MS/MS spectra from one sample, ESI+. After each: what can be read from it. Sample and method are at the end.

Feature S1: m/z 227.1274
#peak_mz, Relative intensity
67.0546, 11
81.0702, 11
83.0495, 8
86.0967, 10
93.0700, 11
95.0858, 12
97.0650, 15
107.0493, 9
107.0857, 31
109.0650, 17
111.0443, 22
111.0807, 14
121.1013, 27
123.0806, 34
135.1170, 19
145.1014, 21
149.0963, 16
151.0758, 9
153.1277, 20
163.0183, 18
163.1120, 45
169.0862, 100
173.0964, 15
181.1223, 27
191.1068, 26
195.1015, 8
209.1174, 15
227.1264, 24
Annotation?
Losses from the precursor: 2 H2O to 191.1068, CH2O2 to 181.1223, CH2O2 + H2O to 163.1120, C2H2O3 to 153.1277. By mass alone: 163.1120 C11H15O+, 153.1277 C10H17O+, 151.0758 C9H11O2+, 149.0963 C10H13O+, 135.1170 C10H15+, 123.0806 C8H11O+, 121.1013 C9H13+, 111.0807 C7H11O+, 111.0443 C6H7O2+, 109.0650 C7H9O+, 107.0857 C8H11+, 107.0493 C7H7O+, 97.0650 C6H9O+, 95.0858 C7H11+, 93.0700 C7H9+, 86.0967 C5H12N+, 83.0495 C5H7O+, 81.0702 C6H9+, 67.0546 C5H7+. Formula: undetermined. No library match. It comes off at 7.0 min.

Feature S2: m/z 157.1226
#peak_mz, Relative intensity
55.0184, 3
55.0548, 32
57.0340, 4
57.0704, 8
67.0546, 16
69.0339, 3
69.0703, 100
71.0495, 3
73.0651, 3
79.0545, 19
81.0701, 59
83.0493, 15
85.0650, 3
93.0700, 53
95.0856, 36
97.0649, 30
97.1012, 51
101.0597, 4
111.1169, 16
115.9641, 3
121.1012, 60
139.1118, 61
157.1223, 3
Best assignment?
[M+H]+ of C9H16O2; a weak lead is Delta-nonalactone, CCCCC1CCCC(=O)O1 or something close to it. Class: Lactones. Estimated probability 0.50. It comes off at 7.1 min.
Peak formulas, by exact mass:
157.1223 = C9H17O2+ precursor
139.1118 = C9H15O+ (H2O lost)
121.1012 = C9H13+ (2 H2O lost)
111.1169 = C8H15+ (CH2O2 lost)
97.1012 = C7H13+ (C2H4O2 lost)
97.0649 = C6H9O+ (C3H8O lost)
95.0856 = C7H11+ (C2H6O2 lost)
93.0700 = C7H9+ (C2H8O2 lost)
83.0493 = C5H7O+ (C4H10O lost)
81.0701 = C6H9+ (C3H8O2 lost)
79.0545 = C6H7+ (C3H10O2 lost)
69.0703 = C5H9+ (C4H8O2 lost)
67.0546 = C5H7+ (C4H10O2 lost)
57.0704 = C4H9+
55.0548 = C4H7+
Structure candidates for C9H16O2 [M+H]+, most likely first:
Delta-nonalactone, CCCCC1CCCC(=O)O1, p=28%
-Nonanolactone, CCCCCC1CCC(=O)O1, p=14%
3-Methyl-4-octanolide, CCCCC1OC(=O)CC1C, p=5%
4-Hydroxynonenal, CCCCCC(O)C=CC=O, p=3%
none of these, p=50%

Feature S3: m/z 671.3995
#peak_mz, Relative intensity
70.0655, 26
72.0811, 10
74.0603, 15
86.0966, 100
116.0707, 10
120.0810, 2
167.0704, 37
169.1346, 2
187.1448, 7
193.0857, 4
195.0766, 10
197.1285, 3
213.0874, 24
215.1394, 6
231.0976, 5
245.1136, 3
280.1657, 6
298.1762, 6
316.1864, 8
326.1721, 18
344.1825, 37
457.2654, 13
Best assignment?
By mass alone: 116.0707 C5H10NO2+, 86.0966 C5H12N+, 74.0603 C3H8NO+, 72.0811 C4H10N+, 70.0655 C4H8N+. Formula: undetermined. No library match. It comes off at 7.1 min.

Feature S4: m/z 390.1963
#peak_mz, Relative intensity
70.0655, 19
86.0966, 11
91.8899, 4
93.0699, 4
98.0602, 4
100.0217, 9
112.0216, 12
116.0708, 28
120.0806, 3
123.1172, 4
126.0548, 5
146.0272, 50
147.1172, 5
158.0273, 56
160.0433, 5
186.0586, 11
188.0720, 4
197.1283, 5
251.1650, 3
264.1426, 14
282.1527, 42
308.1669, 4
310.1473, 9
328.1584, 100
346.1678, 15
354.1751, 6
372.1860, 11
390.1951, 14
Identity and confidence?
Losses from the precursor: H2O to 372.1860. By mass alone: 126.0548 C6H8NO2+, 116.0708 C5H10NO2+, 86.0966 C5H12N+, 70.0655 C4H8N+. Formula: undetermined. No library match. It comes off at 7.1 min.

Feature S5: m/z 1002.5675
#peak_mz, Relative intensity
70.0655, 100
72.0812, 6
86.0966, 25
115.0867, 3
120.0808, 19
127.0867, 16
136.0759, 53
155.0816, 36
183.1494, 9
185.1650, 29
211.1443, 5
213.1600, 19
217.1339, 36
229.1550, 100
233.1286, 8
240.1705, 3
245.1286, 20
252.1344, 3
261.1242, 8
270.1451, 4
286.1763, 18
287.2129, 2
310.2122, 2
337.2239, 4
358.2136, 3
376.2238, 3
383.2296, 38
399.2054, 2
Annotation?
Tentative composition C52H76N9O11+. Estimated probability 0.78. It comes off at 7.2 min.
Peak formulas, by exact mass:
286.1763 = C13H24N3O4+
261.1242 = C14H17N2O3+
245.1286 = C14H17N2O2+
233.1286 = C13H17N2O2+
229.1550 = C11H21N2O3+
217.1339 = C13H17N2O+
213.1600 = C11H21N2O2+
211.1443 = C11H19N2O2+
185.1650 = C10H21N2O+
183.1494 = C10H19N2O+
155.0816 = C7H11N2O2+
136.0759 = C8H10NO+
127.0867 = C6H11N2O+
120.0808 = C8H10N+
86.0966 = C5H12N+
72.0812 = C4H10N+
70.0655 = C4H8N+

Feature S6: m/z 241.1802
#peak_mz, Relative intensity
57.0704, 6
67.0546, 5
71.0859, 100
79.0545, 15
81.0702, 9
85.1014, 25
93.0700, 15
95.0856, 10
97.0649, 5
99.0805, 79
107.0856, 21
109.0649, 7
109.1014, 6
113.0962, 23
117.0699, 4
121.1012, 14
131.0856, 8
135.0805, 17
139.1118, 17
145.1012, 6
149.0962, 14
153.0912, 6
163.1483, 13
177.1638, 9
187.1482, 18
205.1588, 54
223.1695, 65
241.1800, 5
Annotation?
A weak lead: FA 14:2;O, C14H24O3, [M+H]+. Estimated probability 0.58. It comes off at 7.2 min.
Peak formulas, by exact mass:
241.1800 = C14H25O3+ precursor
223.1695 = C14H23O2+ (H2O lost)
205.1588 = C14H21O+ (2 H2O lost)
187.1482 = C14H19+ (3 H2O lost)
177.1638 = C13H21+ (CH2O2 + H2O lost)
163.1483 = C12H19+ (C2H6O3 lost)
153.0912 = C9H13O2+ (C5H12O lost)
145.1012 = C11H13+ (C3H12O3 lost)
139.1118 = C9H15O+
131.0856 = C10H11+
121.1012 = C9H13+
117.0699 = C9H9+
113.0962 = C7H13O+
109.1014 = C8H13+
109.0649 = C7H9O+
107.0856 = C8H11+
99.0805 = C6H11O+
97.0649 = C6H9O+
95.0856 = C7H11+
93.0700 = C7H9+
85.1014 = C6H13+
81.0702 = C6H9+
79.0545 = C6H7+
71.0859 = C5H11+
67.0546 = C5H7+
57.0704 = C4H9+

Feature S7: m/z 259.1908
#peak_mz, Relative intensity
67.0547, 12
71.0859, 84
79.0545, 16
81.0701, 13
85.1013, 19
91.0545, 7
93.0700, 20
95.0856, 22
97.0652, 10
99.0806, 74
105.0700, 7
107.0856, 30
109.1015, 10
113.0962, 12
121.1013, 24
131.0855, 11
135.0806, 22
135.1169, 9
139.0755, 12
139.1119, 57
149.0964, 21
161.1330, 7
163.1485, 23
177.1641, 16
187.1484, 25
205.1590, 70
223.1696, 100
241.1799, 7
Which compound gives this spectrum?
A weak lead: FA 14:1;O2, C14H26O4, [M+H]+. Estimated probability 0.56. It comes off at 7.2 min.
Peak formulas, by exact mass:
241.1799 = C14H25O3+ (H2O lost)
223.1696 = C14H23O2+ (2 H2O lost)
205.1590 = C14H21O+ (3 H2O lost)
187.1484 = C14H19+ (H8O4 lost)
177.1641 = C13H21+ (CH6O4 lost)
163.1485 = C12H19+ (C2H8O4 lost)
161.1330 = C12H17+ (C2H10O4 lost)
139.1119 = C9H15O+
139.0755 = C8H11O2+
135.1169 = C10H15+
135.0806 = C9H11O+
131.0855 = C10H11+
121.1013 = C9H13+
113.0962 = C7H13O+
109.1015 = C8H13+
107.0856 = C8H11+
105.0700 = C8H9+
99.0806 = C6H11O+
97.0652 = C6H9O+
95.0856 = C7H11+
93.0700 = C7H9+
91.0545 = C7H7+
85.1013 = C6H13+
81.0701 = C6H9+
79.0545 = C6H7+
71.0859 = C5H11+
67.0547 = C5H7+

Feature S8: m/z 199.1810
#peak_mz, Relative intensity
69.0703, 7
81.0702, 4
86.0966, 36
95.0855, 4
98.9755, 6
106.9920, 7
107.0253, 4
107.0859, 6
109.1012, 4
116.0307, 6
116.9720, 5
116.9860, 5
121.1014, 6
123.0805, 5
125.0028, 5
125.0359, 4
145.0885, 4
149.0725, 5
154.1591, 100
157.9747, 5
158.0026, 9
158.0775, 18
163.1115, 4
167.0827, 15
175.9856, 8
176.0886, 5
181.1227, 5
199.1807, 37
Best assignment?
Tentative composition C11H23N2O+. May be an in-source fragment. Estimated probability 0.76. It comes off at 7.2 min.
Peak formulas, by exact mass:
199.1807 = C11H23N2O+ precursor
154.1591 = C10H20N+ (CH3NO lost)
121.1014 = C9H13+ (C2H10N2O lost)
107.0859 = C8H11+ (C3H12N2O lost)
86.0966 = C5H12N+
81.0702 = C6H9+
69.0703 = C5H9+

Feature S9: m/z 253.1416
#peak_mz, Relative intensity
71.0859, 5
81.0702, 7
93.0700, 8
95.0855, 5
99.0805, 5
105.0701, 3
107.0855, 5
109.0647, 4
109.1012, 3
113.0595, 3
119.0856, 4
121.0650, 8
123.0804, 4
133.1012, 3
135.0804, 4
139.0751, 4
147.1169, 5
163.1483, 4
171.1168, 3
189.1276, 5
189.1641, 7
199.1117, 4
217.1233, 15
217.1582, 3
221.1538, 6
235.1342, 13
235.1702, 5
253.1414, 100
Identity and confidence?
Tentative composition C12H22NaO4+. This spectrum alone may not be enough to confirm it. Estimated probability 0.70. It comes off at 7.2 min.
Peak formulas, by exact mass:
253.1414 = C12H22NaO4+ precursor
147.1169 = C11H15+
139.0751 = C8H11O2+
135.0804 = C9H11O+
133.1012 = C10H13+
123.0804 = C8H11O+
121.0650 = C8H9O+
119.0856 = C9H11+
113.0595 = C6H9O2+
109.1012 = C8H13+
109.0647 = C7H9O+
107.0855 = C8H11+
105.0701 = C8H9+
99.0805 = C6H11O+
95.0855 = C7H11+
93.0700 = C7H9+
81.0702 = C6H9+
71.0859 = C5H11+

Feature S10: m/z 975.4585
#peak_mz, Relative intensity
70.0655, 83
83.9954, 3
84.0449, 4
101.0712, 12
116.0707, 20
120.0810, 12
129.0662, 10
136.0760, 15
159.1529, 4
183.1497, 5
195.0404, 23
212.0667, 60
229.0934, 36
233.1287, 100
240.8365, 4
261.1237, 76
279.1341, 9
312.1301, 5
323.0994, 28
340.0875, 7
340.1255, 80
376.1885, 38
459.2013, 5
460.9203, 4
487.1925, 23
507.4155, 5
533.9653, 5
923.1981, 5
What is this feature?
Ion C47H63N10O13+, likely [M+H]+ of C47H62N10O13; structure open. Class: Polypeptides. Estimated probability 0.86. It comes off at 7.2 min.
Peak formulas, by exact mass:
279.1341 = C14H19N2O4+
261.1237 = C14H17N2O3+
233.1287 = C13H17N2O2+
229.0934 = C8H13N4O4+
212.0667 = C8H10N3O4+
195.0404 = C8H7N2O4+
183.1497 = C10H19N2O+
136.0760 = C8H10NO+
129.0662 = C5H9N2O2+
120.0810 = C8H10N+
116.0707 = C5H10NO2+
101.0712 = C4H9N2O+
84.0449 = C4H6NO+
70.0655 = C4H8N+

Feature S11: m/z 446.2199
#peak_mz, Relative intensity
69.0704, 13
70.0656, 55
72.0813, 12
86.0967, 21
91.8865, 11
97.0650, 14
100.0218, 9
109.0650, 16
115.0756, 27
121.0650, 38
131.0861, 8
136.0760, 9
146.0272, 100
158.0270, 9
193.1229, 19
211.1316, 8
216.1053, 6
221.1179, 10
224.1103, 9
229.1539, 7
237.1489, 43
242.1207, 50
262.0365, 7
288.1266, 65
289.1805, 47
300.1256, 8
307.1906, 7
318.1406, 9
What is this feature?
By mass alone: 136.0760 C8H10NO+, 131.0861 C10H11+, 121.0650 C8H9O+, 115.0756 C6H11O2+, 109.0650 C7H9O+, 97.0650 C6H9O+, 86.0967 C5H12N+, 72.0813 C4H10N+, 70.0656 C4H8N+, 69.0704 C5H9+. Candidate ion formulas, none certain: C21H36NO7S+ (score 0.24, explains 97%). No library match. It comes off at 7.3 min.

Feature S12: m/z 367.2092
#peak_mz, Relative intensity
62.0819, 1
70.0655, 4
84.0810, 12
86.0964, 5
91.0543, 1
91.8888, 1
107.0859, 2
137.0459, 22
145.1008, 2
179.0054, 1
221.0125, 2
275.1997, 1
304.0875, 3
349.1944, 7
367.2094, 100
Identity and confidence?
By mass alone: 145.1008 C11H13+, 137.0459 C5H5N4O+, 107.0859 C8H11+, 91.0543 C7H7+, 86.0964 C5H12N+, 84.0810 C5H10N+, 70.0655 C4H8N+. Formula: undetermined. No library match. It comes off at 7.3 min.

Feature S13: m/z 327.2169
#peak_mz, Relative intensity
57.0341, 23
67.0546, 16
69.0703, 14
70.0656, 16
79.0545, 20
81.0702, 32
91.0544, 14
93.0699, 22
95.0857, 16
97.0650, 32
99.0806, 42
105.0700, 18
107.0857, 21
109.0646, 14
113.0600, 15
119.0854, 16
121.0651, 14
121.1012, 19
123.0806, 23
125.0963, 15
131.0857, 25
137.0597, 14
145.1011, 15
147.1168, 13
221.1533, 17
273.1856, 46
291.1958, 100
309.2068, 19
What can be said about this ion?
Losses from the precursor: H2O to 309.2068, 2 H2O to 291.1958, 3 H2O to 273.1856. By mass alone: 147.1168 C11H15+, 125.0963 C8H13O+, 123.0806 C8H11O+, 121.1012 C9H13+, 121.0651 C8H9O+, 119.0854 C9H11+, 113.0600 C6H9O2+, 109.0646 C7H9O+, 107.0857 C8H11+, 105.0700 C8H9+, 99.0806 C6H11O+, 97.0650 C6H9O+, 95.0857 C7H11+, 93.0699 C7H9+, 91.0544 C7H7+, 81.0702 C6H9+, 79.0545 C6H7+, 70.0656 C4H8N+, 69.0703 C5H9+, 67.0546 C5H7+, 57.0341 C3H5O+. Formula: undetermined. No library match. It comes off at 7.3 min.

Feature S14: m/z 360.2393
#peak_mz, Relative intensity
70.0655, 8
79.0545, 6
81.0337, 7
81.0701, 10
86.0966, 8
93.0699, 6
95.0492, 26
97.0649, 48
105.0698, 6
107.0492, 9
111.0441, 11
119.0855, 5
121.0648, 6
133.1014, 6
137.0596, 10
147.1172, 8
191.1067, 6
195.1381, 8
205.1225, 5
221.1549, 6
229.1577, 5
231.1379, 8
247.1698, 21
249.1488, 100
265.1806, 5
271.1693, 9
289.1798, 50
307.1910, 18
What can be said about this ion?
Candidate ion formulas, none certain: C18H34NO6+ (score 0.55, explains 100%). Assuming C18H34NO6+: fragments: 307.1910 C18H27O4+, 289.1798 C18H25O3+, 271.1693 C18H23O2+, 265.1806 C16H25O3+, 249.1488 C15H21O3+, 247.1698 C16H23O2+, 231.1379 C15H19O2+, 195.1381 C12H19O2+, 191.1067 C12H15O2+, 147.1172 C11H15+, 137.0596 C8H9O2+, 133.1014 C10H13+, 121.0648 C8H9O+, 119.0855 C9H11+, 111.0441 C6H7O2+, 107.0492 C7H7O+, 105.0698 C8H9+, 97.0649 C6H9O+, 95.0492 C6H7O+, 93.0699 C7H9+, 81.0701 C6H9+, 81.0337 C5H5O+, 79.0545 C6H7+. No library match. It comes off at 7.3 min.

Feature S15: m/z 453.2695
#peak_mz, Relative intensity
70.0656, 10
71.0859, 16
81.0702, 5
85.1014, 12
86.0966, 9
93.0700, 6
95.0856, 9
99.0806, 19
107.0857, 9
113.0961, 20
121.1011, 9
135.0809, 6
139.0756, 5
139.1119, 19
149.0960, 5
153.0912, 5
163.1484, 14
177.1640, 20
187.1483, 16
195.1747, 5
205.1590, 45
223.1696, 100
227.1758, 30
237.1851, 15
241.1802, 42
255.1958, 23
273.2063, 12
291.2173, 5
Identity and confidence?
Losses from the precursor: C6H12O6 to 273.2063. By mass alone: 163.1484 C12H19+, 149.0960 C10H13O+, 139.1119 C9H15O+, 135.0809 C9H11O+, 121.1011 C9H13+, 113.0961 C7H13O+, 107.0857 C8H11+, 99.0806 C6H11O+, 95.0856 C7H11+, 93.0700 C7H9+, 86.0966 C5H12N+, 85.1014 C6H13+, 71.0859 C5H11+, 70.0656 C4H8N+. Formula: undetermined. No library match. It comes off at 7.4 min.

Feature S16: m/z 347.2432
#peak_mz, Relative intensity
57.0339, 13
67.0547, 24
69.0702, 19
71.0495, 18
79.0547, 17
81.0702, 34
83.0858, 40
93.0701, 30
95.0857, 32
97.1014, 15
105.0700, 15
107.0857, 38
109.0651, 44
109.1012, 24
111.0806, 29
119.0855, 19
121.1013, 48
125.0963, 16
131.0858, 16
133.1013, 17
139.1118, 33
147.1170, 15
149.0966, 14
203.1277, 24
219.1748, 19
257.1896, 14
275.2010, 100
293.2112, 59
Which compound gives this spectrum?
A weak lead: FA 18:1;O4, C18H34O6, [M+H]+. Estimated probability 0.69. It comes off at 7.5 min.
Peak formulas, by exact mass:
293.2112 = C18H29O3+ (3 H2O lost)
275.2010 = C18H27O2+ (H8O4 lost)
257.1896 = C18H25O+ (H10O5 lost)
219.1748 = C15H23O+
203.1277 = C10H19O4+
149.0966 = C10H13O+
147.1170 = C11H15+
139.1118 = C9H15O+
133.1013 = C10H13+
131.0858 = C10H11+
125.0963 = C8H13O+
121.1013 = C9H13+
119.0855 = C9H11+
111.0806 = C7H11O+
109.1012 = C8H13+
109.0651 = C7H9O+
107.0857 = C8H11+
105.0700 = C8H9+
97.1014 = C7H13+
95.0857 = C7H11+
93.0701 = C7H9+
83.0858 = C6H11+
81.0702 = C6H9+
79.0547 = C6H7+
71.0495 = C4H7O+
69.0702 = C5H9+
67.0547 = C5H7+
57.0339 = C3H5O+

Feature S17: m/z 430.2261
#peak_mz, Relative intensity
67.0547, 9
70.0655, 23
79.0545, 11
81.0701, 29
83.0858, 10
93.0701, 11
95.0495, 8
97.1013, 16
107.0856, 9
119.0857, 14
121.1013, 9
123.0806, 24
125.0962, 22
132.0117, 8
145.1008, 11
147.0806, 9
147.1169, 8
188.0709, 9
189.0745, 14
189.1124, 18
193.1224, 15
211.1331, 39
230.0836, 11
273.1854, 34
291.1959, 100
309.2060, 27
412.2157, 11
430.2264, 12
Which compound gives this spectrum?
Ion C21H36NO6S+, likely [M+H]+ of C21H35NO6S; structure open. Estimated probability 0.80. It comes off at 7.5 min.
Peak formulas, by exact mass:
430.2264 = C21H36NO6S+ precursor
412.2157 = C21H34NO5S+ (H2O lost)
309.2060 = C18H29O4+
291.1959 = C18H27O3+
273.1854 = C18H25O2+
211.1331 = C12H19O3+
193.1224 = C12H17O2+
189.1124 = C9H17O4+
188.0709 = C11H10NO2+
147.1169 = C11H15+
147.0806 = C10H11O+
145.1008 = C11H13+
132.0117 = C4H6NO2S+
125.0962 = C8H13O+
123.0806 = C8H11O+
121.1013 = C9H13+
119.0857 = C9H11+
107.0856 = C8H11+
97.1013 = C7H13+
95.0495 = C6H7O+
93.0701 = C7H9+
83.0858 = C6H11+
81.0701 = C6H9+
79.0545 = C6H7+
70.0655 = C4H8N+
67.0547 = C5H7+

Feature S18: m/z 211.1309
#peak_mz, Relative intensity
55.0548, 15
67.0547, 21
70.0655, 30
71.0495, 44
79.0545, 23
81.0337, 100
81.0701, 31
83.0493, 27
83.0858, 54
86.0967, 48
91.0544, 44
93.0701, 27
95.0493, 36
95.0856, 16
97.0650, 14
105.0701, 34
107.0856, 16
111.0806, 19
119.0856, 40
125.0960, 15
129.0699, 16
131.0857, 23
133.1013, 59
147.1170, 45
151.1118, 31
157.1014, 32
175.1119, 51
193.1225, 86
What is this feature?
By mass alone: 151.1118 C10H15O+, 125.0960 C8H13O+, 107.0856 C8H11+, 95.0856 C7H11+, 86.0967 C5H12N+, 83.0858 C6H11+, 71.0495 C4H7O+, 55.0548 C4H7+. Formula: undetermined. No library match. It comes off at 7.5 min.

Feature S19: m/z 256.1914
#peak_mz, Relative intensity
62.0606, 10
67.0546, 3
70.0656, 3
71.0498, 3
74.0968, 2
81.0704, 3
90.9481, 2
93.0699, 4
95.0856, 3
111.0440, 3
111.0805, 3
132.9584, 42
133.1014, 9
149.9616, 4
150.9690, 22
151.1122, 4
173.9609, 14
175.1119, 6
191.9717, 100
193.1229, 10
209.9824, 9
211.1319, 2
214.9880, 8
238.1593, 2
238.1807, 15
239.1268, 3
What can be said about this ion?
Losses from the precursor: H2O to 238.1807. By mass alone: 62.0606 C2H8NO+. Formula: undetermined. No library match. It comes off at 7.5 min.

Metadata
Source given for the study: 818|Bacteroides thetaiotaomicron
Mass spectrometer: Q Exactive
Sample metadata: time: 72 h; method: C18 reverse phase, positive mode, Q Exactive; extract: C18 SPE, methanol-water (1:1); treatment: Lettuce extract; medium: PSB
Data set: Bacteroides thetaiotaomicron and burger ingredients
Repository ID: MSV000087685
